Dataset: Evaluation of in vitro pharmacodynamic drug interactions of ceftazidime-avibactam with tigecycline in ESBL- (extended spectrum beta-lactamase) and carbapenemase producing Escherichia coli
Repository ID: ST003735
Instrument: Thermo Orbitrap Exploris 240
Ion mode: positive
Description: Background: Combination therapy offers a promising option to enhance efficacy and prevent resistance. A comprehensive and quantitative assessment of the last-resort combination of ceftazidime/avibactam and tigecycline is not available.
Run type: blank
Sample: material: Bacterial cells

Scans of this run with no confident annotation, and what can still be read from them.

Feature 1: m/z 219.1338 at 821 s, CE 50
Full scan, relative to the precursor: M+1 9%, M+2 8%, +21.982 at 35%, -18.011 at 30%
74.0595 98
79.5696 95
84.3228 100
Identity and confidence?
Ion formula C9H19N2O4+; adduct and structure open. This scan alone may not settle the call. Some main peaks are unassigned, so the spectrum may be mixed.

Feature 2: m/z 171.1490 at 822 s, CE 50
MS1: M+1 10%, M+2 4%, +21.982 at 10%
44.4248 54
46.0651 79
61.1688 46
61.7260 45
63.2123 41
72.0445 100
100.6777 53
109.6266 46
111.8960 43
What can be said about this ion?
C9H19N2O+; most likely C9H18N2O as [M+H]+. No structure assigned. Some main peaks are unassigned, so the spectrum may be mixed.

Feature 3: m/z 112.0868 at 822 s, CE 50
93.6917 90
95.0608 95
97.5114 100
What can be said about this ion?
Ion formula C5H10N3+; adduct and structure open. This scan alone may not settle the call. Some main peaks are unassigned, so the spectrum may be mixed. The spectrum may be mixed.

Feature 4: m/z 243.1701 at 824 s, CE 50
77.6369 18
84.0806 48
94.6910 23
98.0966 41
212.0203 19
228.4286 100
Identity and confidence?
Ion formula C12H23N2O3+; adduct and structure open. Some main peaks are unassigned, so the spectrum may be mixed. The spectrum may be mixed.

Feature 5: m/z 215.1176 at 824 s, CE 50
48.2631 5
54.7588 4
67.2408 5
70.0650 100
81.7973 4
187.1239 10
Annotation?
Ion formula C13H15N2O+; adduct and structure open. The spectrum may be mixed.
Peak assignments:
- 70.0650 C4H8N+
- 187.1239 C12H15N2+ loss of CO

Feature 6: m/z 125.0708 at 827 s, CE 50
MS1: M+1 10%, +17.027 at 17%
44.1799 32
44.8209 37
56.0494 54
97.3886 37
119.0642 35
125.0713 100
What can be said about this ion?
Best ion formula, uncertain: C6H9N2O+. This scan alone may not settle the call.

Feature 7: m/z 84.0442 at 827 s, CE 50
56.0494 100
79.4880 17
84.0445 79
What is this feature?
Ion formula C4H6NO+; adduct and structure open. This scan alone may not settle the call. The spectrum may be mixed.
Peak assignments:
- 56.0494 C3H6N+ loss of CO
- 84.0445 C4H6NO+ (precursor)

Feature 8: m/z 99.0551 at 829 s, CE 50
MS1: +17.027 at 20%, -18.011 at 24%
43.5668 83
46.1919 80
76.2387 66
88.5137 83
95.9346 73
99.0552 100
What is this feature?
Best ion formula, uncertain: C4H7N2O+. May be an in-source fragment. Some main peaks are unassigned, so the spectrum may be mixed.

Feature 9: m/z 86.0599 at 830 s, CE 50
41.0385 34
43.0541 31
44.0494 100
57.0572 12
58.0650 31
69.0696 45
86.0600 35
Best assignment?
C4H8NO+; most likely C4H7NO as [M+H]+. No structure assigned. The spectrum may be mixed.
Structure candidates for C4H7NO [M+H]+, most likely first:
- pyrrolidin-3-one, O=C1CCNC1: 0.10
- 2-methylazetidin-3-one, CC1NCC1=O: 0.03
- none of these: 0.87
Peak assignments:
- 41.0385 C3H5+ loss of CH3NO
- 43.0541 C3H7+ loss of HNCO
- 44.0494 C2H6N+ loss of C2H2O
- 58.0650 C3H8N+ loss of CO
- 86.0600 C4H8NO+ (precursor)

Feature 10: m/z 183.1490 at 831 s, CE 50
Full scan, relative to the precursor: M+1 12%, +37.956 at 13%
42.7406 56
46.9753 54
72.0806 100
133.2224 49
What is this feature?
Best ion formula, uncertain: C10H19N2O+. May be an in-source fragment. Some main peaks are unassigned, so the spectrum may be mixed.

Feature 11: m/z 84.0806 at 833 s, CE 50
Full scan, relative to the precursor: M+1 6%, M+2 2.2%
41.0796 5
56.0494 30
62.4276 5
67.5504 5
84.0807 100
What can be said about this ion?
C5H10N+; most likely C5H11NO as [M+H-H2O]+. No structure assigned. This scan alone may not settle the call.
Structure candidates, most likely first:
- Pentanenitrile, CCCCC#N as [M+H]+: 0.16
- piperidin-4-ol, OC1CCNCC1 as [M+H-H2O]+: 0.03
- none of these: 0.81
Peak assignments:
- 56.0494 C3H6N+ loss of C2H4
- 84.0807 C5H10N+ (precursor)

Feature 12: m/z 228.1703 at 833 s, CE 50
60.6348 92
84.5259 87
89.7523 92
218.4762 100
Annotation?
Ion formula C11H22N3O2+; adduct and structure open. This scan alone may not settle the call. Some main peaks are unassigned, so the spectrum may be mixed. The spectrum may be mixed.

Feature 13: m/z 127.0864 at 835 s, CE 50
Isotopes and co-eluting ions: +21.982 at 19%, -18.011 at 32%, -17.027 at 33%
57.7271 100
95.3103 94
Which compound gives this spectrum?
Best ion formula, uncertain: C6H11N2O+. This ion alone may not settle the call. Some main peaks are unassigned, so the spectrum may be mixed.

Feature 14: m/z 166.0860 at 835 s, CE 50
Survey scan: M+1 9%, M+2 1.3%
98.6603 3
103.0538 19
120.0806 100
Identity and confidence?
C9H12NO2+; most likely C9H11NO2 as [M+H]+. No structure assigned.
Structure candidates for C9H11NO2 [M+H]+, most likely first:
- Phenylalanine, NC(Cc1ccccc1)C(=O)O: 0.26
- none of these: 0.74
Peak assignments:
- 103.0538 C8H7+ loss of CH5NO2
- 120.0806 C8H10N+ loss of CH2O2

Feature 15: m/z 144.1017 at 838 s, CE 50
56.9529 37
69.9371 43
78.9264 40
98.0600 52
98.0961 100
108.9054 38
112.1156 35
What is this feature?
Ion formula C7H14NO2+; adduct and structure open. Some main peaks are unassigned, so the spectrum may be mixed. The spectrum may be mixed.

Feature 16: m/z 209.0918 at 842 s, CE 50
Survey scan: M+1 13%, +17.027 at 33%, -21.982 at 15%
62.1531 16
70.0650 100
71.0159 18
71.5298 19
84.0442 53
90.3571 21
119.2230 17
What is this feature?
Ion formula C10H13N2O3+; adduct and structure open. Likely class: Carboxylic acids and derivatives.
Peak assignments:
- 70.0650 C4H8N+
- 84.0442 C4H6NO+

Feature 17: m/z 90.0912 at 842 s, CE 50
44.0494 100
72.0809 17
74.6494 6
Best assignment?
C4H12NO+; most likely C4H11NO as [M+H]+. No structure assigned. Likely class: Organonitrogen compounds. The spectrum may be mixed.
Structure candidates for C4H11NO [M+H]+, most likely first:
- Dimethylethanolamine, CN(C)CCO: 0.38
- 2-(ethylamino)ethanol, CCNCCO: 0.12
- 3-(methylamino)propan-1-ol, CNCCCO: 0.04
- none of these: 0.46
Peak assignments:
- 44.0494 C2H6N+ loss of C2H6O
- 72.0809 C4H10N+ loss of H2O

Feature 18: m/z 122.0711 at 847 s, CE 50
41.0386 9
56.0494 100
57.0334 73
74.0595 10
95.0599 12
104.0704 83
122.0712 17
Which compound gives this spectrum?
Unknown. The spectrum may be mixed.

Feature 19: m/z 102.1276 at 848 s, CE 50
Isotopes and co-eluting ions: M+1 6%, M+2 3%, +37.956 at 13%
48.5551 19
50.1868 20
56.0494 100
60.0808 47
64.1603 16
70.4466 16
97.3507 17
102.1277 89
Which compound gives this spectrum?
C6H16N+; most likely C6H15N as [M+H]+. No structure assigned.

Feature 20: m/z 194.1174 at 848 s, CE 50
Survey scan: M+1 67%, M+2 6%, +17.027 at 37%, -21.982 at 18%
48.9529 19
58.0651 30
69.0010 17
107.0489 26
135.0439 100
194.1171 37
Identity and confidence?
Precursor loses C3H9N to 135.0439.

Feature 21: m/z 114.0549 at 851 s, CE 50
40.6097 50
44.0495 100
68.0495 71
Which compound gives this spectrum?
C5H8NO2+; most likely C5H7NO2 as [M+H]+. No structure assigned. Likely class: Carboxylic acids and derivatives. The spectrum may be mixed.
Structure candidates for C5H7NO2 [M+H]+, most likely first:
- 1-Pyrroline-5-carboxylic acid, O=C(O)C1CCC=N1: 0.11
- Propargylglycine, C#CCC(N)C(=O)O: 0.05
- Acetic acid, 2-(prop-2-ynylamino)-, C#CCNCC(=O)O: 0.05
- none of these: 0.79
Peak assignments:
- 44.0495 C2H6N+ loss of C3H2O2
- 68.0495 C4H6N+ loss of CH2O2

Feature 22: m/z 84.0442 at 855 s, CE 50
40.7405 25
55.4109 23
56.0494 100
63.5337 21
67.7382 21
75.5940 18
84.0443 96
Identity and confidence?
Ion formula C4H6NO+; adduct and structure open. This scan alone may not settle the call. The spectrum may be mixed.

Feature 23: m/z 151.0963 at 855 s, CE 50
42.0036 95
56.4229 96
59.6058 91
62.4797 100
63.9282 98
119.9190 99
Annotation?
Best ion formula, uncertain: C6H15O4+. Some main peaks are unassigned, so the spectrum may be mixed. The spectrum may be mixed.

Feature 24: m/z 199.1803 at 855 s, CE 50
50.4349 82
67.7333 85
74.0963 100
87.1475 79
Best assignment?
Best ion formula, uncertain: C11H23N2O+. May be an in-source fragment. Some main peaks are unassigned, so the spectrum may be mixed. The spectrum may be mixed.

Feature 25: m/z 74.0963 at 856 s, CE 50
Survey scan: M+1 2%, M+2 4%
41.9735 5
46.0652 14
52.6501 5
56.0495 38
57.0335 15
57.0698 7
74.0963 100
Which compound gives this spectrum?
C4H12N+; most likely C4H11N as [M+H]+. No structure assigned.

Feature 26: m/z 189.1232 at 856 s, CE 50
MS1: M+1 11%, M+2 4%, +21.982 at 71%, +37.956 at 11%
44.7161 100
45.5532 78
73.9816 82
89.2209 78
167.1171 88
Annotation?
Ion formula C8H17N2O3+; adduct and structure open. This scan alone may not settle the call. Some main peaks are unassigned, so the spectrum may be mixed.

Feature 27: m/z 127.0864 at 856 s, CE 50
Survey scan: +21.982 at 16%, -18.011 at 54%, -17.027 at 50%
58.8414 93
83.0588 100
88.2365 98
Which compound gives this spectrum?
Best ion formula, uncertain: C6H11N2O+. This ion alone may not settle the call. Some main peaks are unassigned, so the spectrum may be mixed.

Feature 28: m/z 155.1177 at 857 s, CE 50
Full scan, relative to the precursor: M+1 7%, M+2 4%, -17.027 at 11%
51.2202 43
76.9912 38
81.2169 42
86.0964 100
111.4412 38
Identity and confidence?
Ion formula C8H15N2O+; adduct and structure open. This scan alone may not settle the call. Some main peaks are unassigned, so the spectrum may be mixed.

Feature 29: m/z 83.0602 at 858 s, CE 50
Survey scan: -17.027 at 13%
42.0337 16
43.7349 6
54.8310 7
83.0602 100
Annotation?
Ion formula C4H7N2+; adduct and structure open. This scan alone may not settle the call.
Peak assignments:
- 42.0337 C2H4N+ loss of C2H3N
- 83.0602 C4H7N2+ (precursor)
